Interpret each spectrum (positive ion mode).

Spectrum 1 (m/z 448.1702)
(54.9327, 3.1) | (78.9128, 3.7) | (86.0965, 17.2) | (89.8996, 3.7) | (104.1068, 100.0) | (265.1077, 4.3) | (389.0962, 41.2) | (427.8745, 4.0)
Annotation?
Best ion formula, uncertain: C17H32NNaO9P+. Another ion of the same compound would help confirm this. Retention time: 38 s.
Peak formulas, by exact mass: 389.0962 C14H23NaO9P+ (C3H9N lost); 104.1068 C5H14NO+; 86.0965 C5H12N+

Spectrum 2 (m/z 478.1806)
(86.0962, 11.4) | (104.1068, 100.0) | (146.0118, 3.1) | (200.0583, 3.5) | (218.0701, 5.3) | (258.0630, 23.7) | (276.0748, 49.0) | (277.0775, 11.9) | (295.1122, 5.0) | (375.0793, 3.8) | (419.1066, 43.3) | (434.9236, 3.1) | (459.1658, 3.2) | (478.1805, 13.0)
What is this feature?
Precursor loses C3H9N to 419.1066. Small ions: 104.1068 C5H14NO+, 86.0962 C5H12N+. No confident formula. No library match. Retention time: 33 s.

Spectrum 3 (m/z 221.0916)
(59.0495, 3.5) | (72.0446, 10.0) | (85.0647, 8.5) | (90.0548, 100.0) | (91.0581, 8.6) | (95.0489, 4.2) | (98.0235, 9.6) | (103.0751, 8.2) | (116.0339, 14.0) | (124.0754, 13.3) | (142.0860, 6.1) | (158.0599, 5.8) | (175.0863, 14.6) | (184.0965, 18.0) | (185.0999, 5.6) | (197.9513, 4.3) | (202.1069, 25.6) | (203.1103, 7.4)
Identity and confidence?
Best ion formula, uncertain: C11H13N2O3+. Retention time: 32 s.
Peak formulas, by exact mass: 175.0863 C10H11N2O+ (CH2O2 lost); 158.0599 C10H8NO+ (CH5NO2 lost); 124.0754 C7H10NO+ (C4H3NO2 lost); 116.0339 C4H6NO3+ (C7H7N lost); 98.0235 C4H4NO2+ (C7H9NO lost); 95.0489 C6H7O+ (C5H6N2O2 lost); 90.0548 C3H8NO2+ (C8H5NO lost); 85.0647 C5H9O+ (C6H4N2O2 lost); 72.0446 C3H6NO+ (C8H7NO2 lost)
Candidates for C11H12N2O3 [M+H]+, with the chance of each: Oxindolylalanine, NC(CC1C(=O)Nc2ccccc21)C(=O)O (0.15); other (0.85)

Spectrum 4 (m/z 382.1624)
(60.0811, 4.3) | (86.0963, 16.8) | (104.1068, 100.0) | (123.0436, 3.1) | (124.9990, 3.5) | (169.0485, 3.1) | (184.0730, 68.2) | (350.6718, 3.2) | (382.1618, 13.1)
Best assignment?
Small ions: 104.1068 C5H14NO+, 86.0963 C5H12N+. Tentative formulas, best first: C15H29NO8P+ 0.24. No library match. Retention time: 42 s.

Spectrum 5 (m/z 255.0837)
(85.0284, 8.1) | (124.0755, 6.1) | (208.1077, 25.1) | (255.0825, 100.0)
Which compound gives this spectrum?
Best ion formula, uncertain: C10H16NaO6+. This scan alone may not settle the call. Retention time: 36 s.

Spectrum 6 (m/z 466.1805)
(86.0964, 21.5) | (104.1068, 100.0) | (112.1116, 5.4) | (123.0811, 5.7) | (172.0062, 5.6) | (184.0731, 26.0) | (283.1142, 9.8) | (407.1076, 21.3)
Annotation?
A weak lead: LPC 9:1;O3, C17H34NO10P, [M+Na]+. Retention time: 38 s.
Peak formulas, by exact mass: 407.1076 C14H25NaO10P+ (C3H9N lost); 283.1142 C12H20NaO6+ (C5H14NO4P lost); 123.0811 C8H11O+; 112.1116 C7H14N+; 104.1068 C5H14NO+; 86.0964 C5H12N+

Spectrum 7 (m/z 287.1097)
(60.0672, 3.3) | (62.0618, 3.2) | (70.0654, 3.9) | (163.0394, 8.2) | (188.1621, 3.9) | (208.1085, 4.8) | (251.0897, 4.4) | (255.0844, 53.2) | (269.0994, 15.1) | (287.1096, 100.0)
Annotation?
Ion C11H20NaO7+, likely [M+Na]+ of C11H20O7; structure open. Retention time: 37 s.
Peak formulas, by exact mass: 287.1096 C11H20NaO7+ precursor; 269.0994 C11H18NaO6+ (H2O lost); 255.0844 C10H16NaO6+ (CH4O lost); 163.0394 C9H7O3+ (C2H13NaO4 lost)

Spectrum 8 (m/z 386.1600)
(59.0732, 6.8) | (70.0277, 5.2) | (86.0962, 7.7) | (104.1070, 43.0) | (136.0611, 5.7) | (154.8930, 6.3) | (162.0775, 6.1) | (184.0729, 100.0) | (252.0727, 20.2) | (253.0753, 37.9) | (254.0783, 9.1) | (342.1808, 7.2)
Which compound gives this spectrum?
Small ions: 162.0775 C7H8N5+, 104.1070 C5H14NO+, 86.0962 C5H12N+. No confident formula. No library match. Retention time: 33 s.

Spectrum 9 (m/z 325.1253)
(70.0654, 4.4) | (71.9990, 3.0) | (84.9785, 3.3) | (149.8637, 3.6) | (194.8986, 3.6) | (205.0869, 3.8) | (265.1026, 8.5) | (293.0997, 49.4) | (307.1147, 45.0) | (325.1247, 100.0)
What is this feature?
Best ion formula, uncertain: C14H22NaO7+. This scan alone may not settle the call. Retention time: 33 s.
Peak formulas, by exact mass: 325.1247 C14H22NaO7+ precursor; 307.1147 C14H20NaO6+ (H2O lost); 293.0997 C13H18NaO6+ (CH4O lost)

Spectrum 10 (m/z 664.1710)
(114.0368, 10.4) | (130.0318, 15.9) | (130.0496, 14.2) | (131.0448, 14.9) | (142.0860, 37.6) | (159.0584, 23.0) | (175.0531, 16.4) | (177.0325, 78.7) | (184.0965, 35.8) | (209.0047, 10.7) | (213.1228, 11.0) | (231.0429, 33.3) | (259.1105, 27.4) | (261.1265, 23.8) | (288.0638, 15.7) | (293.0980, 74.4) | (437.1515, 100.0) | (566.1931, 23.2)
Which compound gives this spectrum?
Precursor loses H3PO4 to 566.1931. Small ions: 142.0860 C7H12NO2+, 130.0496 C5H8NO3+. No confident formula. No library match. Retention time: 34 s.

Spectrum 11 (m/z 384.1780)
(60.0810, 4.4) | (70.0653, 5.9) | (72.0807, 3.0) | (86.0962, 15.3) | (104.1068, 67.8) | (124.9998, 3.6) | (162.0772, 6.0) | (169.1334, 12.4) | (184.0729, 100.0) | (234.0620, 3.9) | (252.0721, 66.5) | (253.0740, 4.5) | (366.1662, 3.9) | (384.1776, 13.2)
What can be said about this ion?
A weak lead: LPC 7:1;O, C15H30NO8P, [M+H]+. Retention time: 40 s.
Peak formulas, by exact mass: 384.1776 C15H31NO8P+ precursor; 184.0729 C5H15NO4P+; 104.1068 C5H14NO+; 86.0962 C5H12N+; 70.0653 C4H8N+; 60.0810 C3H10N+

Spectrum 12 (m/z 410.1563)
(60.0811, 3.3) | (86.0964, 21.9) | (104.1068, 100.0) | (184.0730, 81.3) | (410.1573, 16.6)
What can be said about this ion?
Best ion formula, uncertain: C16H29NO9P+. Another ion of the same compound would help confirm this. Retention time: 35 s.
Peak formulas, by exact mass: 410.1573 C16H29NO9P+ precursor; 184.0730 C5H15NO4P+; 104.1068 C5H14NO+; 86.0964 C5H12N+

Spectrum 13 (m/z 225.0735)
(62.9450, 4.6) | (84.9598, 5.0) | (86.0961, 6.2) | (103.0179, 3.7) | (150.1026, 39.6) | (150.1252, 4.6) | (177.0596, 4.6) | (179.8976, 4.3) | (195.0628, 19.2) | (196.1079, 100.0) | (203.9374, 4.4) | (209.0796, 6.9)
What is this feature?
Precursor loses CH2O to 195.0628. No confident formula. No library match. Retention time: 44 s.

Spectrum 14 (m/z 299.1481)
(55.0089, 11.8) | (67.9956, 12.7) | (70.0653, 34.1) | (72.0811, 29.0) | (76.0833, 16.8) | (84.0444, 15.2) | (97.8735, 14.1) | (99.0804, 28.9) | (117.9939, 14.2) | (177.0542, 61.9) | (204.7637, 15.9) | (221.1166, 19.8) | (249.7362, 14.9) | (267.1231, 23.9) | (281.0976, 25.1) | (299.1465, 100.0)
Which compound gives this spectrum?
Precursor loses CH4O to 267.1231. Small ions: 99.0804 C6H11O+, 84.0444 C4H6NO+, 72.0811 C4H10N+, 70.0653 C4H8N+. No confident formula. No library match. Retention time: 42 s.

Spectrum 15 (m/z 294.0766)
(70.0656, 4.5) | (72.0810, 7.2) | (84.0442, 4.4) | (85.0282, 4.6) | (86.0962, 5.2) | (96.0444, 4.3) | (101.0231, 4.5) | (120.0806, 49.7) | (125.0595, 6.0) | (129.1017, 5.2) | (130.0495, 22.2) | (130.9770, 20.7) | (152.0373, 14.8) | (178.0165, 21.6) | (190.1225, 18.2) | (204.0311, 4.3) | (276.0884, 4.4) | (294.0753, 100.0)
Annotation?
Small ions: 130.0495 C5H8NO3+, 129.1017 C6H13N2O+, 125.0595 C7H9O2+, 101.0231 C4H5O3+, 96.0444 C5H6NO+, 86.0962 C5H12N+, 85.0282 C4H5O2+, 84.0442 C4H6NO+, 72.0810 C4H10N+, 70.0656 C4H8N+. Tentative formulas, best first: C12H17NNaO4S+ 0.08. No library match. Retention time: 31 s.

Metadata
Organism or sample type: Mus musculus
Mass spectrometer: Q Exactive
Preparation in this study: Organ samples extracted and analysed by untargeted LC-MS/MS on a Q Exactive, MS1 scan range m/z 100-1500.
Sex: female
Material: heart
Study: ABX 3D Mouse Plates 22-28
